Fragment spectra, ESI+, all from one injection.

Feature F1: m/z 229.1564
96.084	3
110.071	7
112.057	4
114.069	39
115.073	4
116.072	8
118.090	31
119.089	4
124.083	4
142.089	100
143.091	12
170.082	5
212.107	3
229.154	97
The ion is C11H21N2O3+. A better scan would help confirm this. Some main peaks are unassigned, so the spectrum may be mixed. Retention 0.3 min.

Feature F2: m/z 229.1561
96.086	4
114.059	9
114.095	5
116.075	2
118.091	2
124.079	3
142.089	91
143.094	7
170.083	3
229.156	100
Ion formula probably C11H21N2O3+. A better scan would help confirm this. Retention 0.4 min.

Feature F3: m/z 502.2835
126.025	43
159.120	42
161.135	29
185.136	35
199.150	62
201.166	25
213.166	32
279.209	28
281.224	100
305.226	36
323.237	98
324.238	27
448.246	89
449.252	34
Likely formula C25H43NO7S ([M+H]+, ion C25H44NO7S+). Retention 3.5 min.
Peak assignments: 159.120 C9H19S+; 161.135 C9H21S+; 185.136 C11H21S+; 305.226 C23H29+; 323.237 C23H31O+
Ranked candidates for C25H43NO7S [M+H]+: CC(CC(=O)NCCS(=O)(=O)O)C1CCC2C3C(O)C(O)C4CC(O)CCC4(C)C3CCC12C (in silico) 0.21; CC12CCC(O)CC1CC(O)C1C2CC(O)C2(C)C(CCCC(=O)NCCS(=O)(=O)O)CCC12 0.05; CC(CC(=O)NCCS(=O)(=O)O)C1CCC2C3C(O)CC4CC(O)CCC4(C)C3CC(O)C12C 0.03; other 0.71

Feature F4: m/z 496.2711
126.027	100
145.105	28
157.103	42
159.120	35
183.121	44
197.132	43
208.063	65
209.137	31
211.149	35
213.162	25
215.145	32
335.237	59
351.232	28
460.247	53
The ion is C26H42NO6S+. Retention 3.6 min.
Peak assignments: 145.105 C8H17S+; 157.103 C12H13+; 159.120 C9H19S+; 183.121 C11H19S+; 197.132 C15H17+; 208.063 C7H14NO4S+; 211.149 C16H19+; 213.162 C16H21+; 335.237 C24H31O+; 351.232 C24H31O2+
Ranked candidates: CC(CCC(=O)NCCS(=O)(=O)O)C1CCC2C3=CCC4CC(O)CCC4(C)C3=CC(O)C21C as [M+H]+ (in silico) 0.09; 7-oxo-taurodeoxycholate, CC(CCC(=O)NCCS(=O)(=O)O)C1CCC2C3C(=O)CC4CC(O)CCC4(C)C3CC(O)C12C as [M+H-H2O]+ 0.05; other 0.86

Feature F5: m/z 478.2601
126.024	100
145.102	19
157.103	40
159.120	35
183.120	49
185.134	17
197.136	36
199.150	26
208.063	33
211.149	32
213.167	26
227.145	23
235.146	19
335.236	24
The ion is C26H40NO5S+. Likely class: Steroids and steroid derivatives. Retention 3.7 min.
Peak assignments: 145.102 C11H13+; 157.103 C12H13+; 159.120 C9H19S+; 183.120 C11H19S+; 185.134 C14H17+; 197.136 C12H21S+; 199.150 C15H19+; 211.149 C16H19+; 213.167 C13H25S+; 235.146 C18H19+; 335.236 C24H31O+

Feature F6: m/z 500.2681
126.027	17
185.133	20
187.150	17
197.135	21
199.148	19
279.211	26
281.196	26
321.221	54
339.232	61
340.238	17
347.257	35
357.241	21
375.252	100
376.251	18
Ion formula probably C25H42NO7S+. Retention 3.7 min.
Peak assignments: 185.133 C14H17+; 199.148 C15H19+; 321.221 C23H29O+; 339.232 C23H31O2+; 347.257 C22H35O3+; 357.241 C23H33O3+; 375.252 C23H35O4+
Ranked candidates for C25H41NO7S [M+H]+: CC(CC(=O)NCCS(=O)(=O)O)C1CCC2C3C(O)C(O)C4CC(=O)CCC4(C)C3CCC12C (in silico) 0.08; CC(CC(=O)NCCS(=O)(=O)O)C1CCC2C3C(O)CC4CC(O)CCC4(C)C3CC(=O)C12C (in silico) 0.03; other 0.89

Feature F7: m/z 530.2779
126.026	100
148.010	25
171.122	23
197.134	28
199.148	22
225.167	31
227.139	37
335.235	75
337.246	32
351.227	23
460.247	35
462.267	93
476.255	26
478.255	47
Ion formula probably C26H44NO8S+. Retention 3.8 min.
Peak assignments: 197.134 C15H17+; 199.148 C15H19+; 225.167 C14H25S+; 335.235 C24H31O+

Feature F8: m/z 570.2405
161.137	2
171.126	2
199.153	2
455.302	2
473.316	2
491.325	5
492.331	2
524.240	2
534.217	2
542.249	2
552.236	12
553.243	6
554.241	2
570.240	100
Precursor loses H2O to 552.236, CO to 542.249, CH2O2 to 524.240. Retention 4.0 min.

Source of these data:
Source given for the study: animalia
Instrument: maXis
Preparation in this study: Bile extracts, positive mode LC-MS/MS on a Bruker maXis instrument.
Method: positive mode LC-MS/MS, maXis
Material: bile
Data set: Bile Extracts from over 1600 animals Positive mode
